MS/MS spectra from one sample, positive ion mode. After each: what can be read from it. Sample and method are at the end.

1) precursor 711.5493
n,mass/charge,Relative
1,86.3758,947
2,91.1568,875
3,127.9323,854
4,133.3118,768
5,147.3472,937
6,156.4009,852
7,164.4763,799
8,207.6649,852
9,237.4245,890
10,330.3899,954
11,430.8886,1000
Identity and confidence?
Ion formula C47H76KO2+; adduct and structure open. This ion alone may not settle the call. Much of the strong signal is not assigned to this ion.

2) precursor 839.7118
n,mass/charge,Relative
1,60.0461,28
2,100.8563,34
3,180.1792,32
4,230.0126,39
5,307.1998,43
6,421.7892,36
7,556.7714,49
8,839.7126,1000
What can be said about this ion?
Ion formula C52H96NaO6+; adduct and structure open. This ion alone may not settle the call.

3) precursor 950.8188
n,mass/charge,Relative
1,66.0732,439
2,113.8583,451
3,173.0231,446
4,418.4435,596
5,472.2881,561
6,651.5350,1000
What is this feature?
Likely formula C61H104O6 ([M+NH4]+, ion C61H108NO6+).

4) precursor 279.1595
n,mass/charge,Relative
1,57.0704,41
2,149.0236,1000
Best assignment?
[M+H]+ of C16H22O4; a weak lead is Dibutyl phthalate, CCCCOC(=O)c1ccccc1C(=O)OCCCC or something close to it. Likely class: Benzene and substituted derivatives.
Assigned peaks: m/z 57.0704 C4H9+; m/z 149.0236 C8H5O3+ (C8H18O lost)
Structure candidates for C16H22O4 [M+H]+, most likely first: Dibutyl phthalate, CCCCOC(=O)c1ccccc1C(=O)OCCCC: 67%; Diisobutyl phthalate, CC(C)COC(=O)c1ccccc1C(=O)OCC(C)C: 9%; something else: 24%

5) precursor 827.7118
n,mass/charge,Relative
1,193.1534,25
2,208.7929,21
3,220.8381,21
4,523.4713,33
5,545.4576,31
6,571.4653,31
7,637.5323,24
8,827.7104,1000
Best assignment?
Ion formula probably C51H96NaO6+.

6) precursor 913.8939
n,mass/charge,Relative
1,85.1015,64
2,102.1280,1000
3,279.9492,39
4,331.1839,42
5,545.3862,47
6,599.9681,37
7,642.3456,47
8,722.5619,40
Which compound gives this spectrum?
Small ions: 102.1280 C6H16N+, 85.1015 C6H13+. No formula scored well. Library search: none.

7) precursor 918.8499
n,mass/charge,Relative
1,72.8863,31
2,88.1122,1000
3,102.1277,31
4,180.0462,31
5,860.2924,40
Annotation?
Ion formula probably C58H112NO6+.

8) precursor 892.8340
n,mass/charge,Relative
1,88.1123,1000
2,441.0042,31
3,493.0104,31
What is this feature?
Ion formula probably C56H110NO6+.

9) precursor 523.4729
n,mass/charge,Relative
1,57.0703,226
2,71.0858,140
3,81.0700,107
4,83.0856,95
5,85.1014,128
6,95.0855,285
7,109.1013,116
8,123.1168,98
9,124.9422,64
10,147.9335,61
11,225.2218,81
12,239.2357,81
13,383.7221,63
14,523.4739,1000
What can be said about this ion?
Ion formula probably C33H63O4+.
Assigned peaks: m/z 57.0703 C4H9+; m/z 71.0858 C5H11+; m/z 81.0700 C6H9+; m/z 83.0856 C6H11+; m/z 85.1014 C6H13+; m/z 95.0855 C7H11+; m/z 109.1013 C8H13+; m/z 123.1168 C9H15+; m/z 225.2218 C15H29O+; m/z 523.4739 C33H63O4+ precursor

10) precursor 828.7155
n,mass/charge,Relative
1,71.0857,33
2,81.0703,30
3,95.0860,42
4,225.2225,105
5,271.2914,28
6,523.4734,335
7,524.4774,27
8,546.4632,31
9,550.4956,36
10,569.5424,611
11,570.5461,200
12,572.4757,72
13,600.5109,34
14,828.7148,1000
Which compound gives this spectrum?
Small ions: 95.0860 C7H11+, 71.0857 C5H11+. No formula scored well. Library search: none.

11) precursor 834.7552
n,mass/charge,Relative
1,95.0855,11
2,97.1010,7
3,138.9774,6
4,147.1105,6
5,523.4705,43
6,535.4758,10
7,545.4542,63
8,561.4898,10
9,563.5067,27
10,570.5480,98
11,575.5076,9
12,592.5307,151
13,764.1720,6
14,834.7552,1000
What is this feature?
Ion formula C52H100NO6+; adduct and structure open. This scan alone may not settle the call.
Assigned peaks: m/z 95.0855 C7H11+; m/z 97.1010 C7H13+; m/z 561.4898 C36H65O4+; m/z 563.5067 C36H67O4+; m/z 570.5480 C35H72NO4+; m/z 592.5307 C37H70NO4+; m/z 834.7552 C52H100NO6+ precursor

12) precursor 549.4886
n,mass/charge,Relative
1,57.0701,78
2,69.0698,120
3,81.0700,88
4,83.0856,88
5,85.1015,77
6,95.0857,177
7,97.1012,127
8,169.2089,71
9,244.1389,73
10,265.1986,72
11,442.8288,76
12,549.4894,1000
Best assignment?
Ion formula probably C35H65O4+.
Assigned peaks: m/z 57.0701 C4H9+; m/z 69.0698 C5H9+; m/z 81.0700 C6H9+; m/z 83.0856 C6H11+; m/z 85.1015 C6H13+; m/z 95.0857 C7H11+; m/z 97.1012 C7H13+; m/z 549.4894 C35H65O4+ precursor

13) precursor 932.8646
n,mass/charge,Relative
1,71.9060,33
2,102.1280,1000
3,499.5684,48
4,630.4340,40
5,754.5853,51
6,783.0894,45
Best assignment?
Ion formula probably C59H114NO6+. Likely class: Glycerolipids.

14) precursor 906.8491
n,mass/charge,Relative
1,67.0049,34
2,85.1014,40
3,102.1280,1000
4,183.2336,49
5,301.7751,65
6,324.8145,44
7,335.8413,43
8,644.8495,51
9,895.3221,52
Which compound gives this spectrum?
Ion formula probably C57H112NO6+.

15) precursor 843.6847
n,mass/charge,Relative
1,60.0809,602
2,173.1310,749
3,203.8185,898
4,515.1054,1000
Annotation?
Ion formula C51H96KO6+; adduct and structure open. This ion alone may not settle the call. Much of the strong signal is not assigned to this ion.

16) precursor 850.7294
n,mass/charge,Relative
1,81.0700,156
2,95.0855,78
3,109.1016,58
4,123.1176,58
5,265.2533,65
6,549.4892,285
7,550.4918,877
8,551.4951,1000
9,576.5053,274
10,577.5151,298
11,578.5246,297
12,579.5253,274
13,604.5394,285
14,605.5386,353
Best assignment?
Small ions: 123.1176 C9H15+, 109.1016 C8H13+, 95.0855 C7H11+, 81.0700 C6H9+. No formula scored well. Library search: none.

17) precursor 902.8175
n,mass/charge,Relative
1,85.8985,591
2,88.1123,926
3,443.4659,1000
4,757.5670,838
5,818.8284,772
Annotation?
Ion formula C57H108NO6+; adduct and structure open. Much of the strong signal is not assigned to this ion.

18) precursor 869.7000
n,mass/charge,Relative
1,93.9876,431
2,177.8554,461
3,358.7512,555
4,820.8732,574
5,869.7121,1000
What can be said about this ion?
Ion formula C53H98KO6+; adduct and structure open. This ion alone may not settle the call. Much of the strong signal is not assigned to this ion.

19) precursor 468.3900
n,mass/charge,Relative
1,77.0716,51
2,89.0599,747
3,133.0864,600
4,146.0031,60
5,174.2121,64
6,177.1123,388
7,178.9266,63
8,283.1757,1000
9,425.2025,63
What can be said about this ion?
Likely formula C24H50O7 ([M+NH4]+, ion C24H54NO7+).
Assigned peaks: m/z 283.1757 C12H27O7+ (C12H27N lost)
Structure candidates for C24H50O7 [M+NH4]+, most likely first: Hexaethylene glycol monododecyl ether, CCCCCCCCCCCCOCCOCCOCCOCCOCCOCCO: 15%; CCCCCCCCCCC(C)OCCOCCOCCOCCOCCOCCO (in silico): 5%; CCCCCCCC(CCCC)OCCOCCOCCOCCOCCOCCO: 4%; something else: 76%

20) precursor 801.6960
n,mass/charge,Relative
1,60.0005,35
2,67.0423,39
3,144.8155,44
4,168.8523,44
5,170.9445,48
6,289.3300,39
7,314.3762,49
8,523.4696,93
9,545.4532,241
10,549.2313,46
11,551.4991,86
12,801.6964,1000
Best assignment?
Ion formula probably C49H94NaO6+.

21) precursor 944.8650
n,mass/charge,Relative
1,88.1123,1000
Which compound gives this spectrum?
Ion formula probably C60H114NO6+.

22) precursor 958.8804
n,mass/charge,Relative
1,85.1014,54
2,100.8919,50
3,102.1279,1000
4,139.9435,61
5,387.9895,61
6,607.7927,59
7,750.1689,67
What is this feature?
Ion formula probably C61H116NO6+.
Assigned peaks: m/z 85.1014 C6H13+

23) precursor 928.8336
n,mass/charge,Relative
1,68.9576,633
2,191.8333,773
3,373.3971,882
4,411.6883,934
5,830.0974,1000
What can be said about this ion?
Ion formula probably C59H110NO6+. Much of the strong signal is not assigned to this ion.

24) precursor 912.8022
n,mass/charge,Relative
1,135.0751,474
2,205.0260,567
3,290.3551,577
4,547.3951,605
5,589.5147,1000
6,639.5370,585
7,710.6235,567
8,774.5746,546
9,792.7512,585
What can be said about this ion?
Ion formula probably C58H106NO6+.

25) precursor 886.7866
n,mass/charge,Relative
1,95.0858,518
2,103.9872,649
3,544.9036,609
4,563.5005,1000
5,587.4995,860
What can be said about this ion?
Ion formula probably C54H105NNaO6+. This ion alone may not settle the call.
Assigned peaks: m/z 95.0858 C7H11+; m/z 563.5005 C34H68NaO4+; m/z 587.4995 C36H68NaO4+

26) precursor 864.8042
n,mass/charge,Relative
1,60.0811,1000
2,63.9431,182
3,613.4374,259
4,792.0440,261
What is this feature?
Ion formula probably C54H106NO6+.

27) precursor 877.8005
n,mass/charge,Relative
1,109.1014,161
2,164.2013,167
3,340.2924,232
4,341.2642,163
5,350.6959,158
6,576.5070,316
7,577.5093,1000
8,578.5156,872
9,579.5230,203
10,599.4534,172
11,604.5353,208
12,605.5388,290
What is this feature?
Ion formula probably C54H105N2O6+. This ion alone may not settle the call.
Assigned peaks: m/z 109.1014 C8H13+; m/z 577.5093 C36H67NO4+•; m/z 578.5156 C36H68NO4+; m/z 605.5388 C38H71NO4+•

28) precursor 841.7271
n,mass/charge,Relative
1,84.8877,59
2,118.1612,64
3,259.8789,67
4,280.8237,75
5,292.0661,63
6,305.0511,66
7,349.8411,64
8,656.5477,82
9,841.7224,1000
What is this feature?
Ion formula C52H98NaO6+; adduct and structure open. This ion alone may not settle the call.

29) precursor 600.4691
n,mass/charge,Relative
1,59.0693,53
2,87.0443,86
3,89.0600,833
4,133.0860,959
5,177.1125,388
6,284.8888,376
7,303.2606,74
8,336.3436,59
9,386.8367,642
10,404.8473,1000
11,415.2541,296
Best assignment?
Likely Polidocanol, CCCCCCCCCCCCOCCOCCOCCOCCOCCOCCOCCOCCOCCO or a close isomer (C30H62O10, [M+NH4]+).
Assigned peaks: m/z 87.0443 C4H7O2+; m/z 89.0600 C4H9O2+; m/z 133.0860 C6H13O3+; m/z 177.1125 C8H17O4+; m/z 415.2541 C18H39O10+ (C12H27N lost)
Structure candidates for C30H62O10 [M+NH4]+, most likely first: Polidocanol, CCCCCCCCCCCCOCCOCCOCCOCCOCCOCCOCCOCCOCCO: 88%; something else: 12%

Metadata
Sample origin: Homo sapiens
MS platform: Thermo Q Exactive Orbitrap
Preparation in this study: Single-phase butanol-methanol (1:1) extraction from cell plates with Splash Lipidomix internal standard; CSH C18 reversed-phase UPLC, Q Exactive Orbitrap, positive and negative ESI.
Strain: LNCaP AI
Method: positive polarity, reversed-phase C18
Extract: butanol-methanol (1:1)
Material: LNCaP AI cells
Run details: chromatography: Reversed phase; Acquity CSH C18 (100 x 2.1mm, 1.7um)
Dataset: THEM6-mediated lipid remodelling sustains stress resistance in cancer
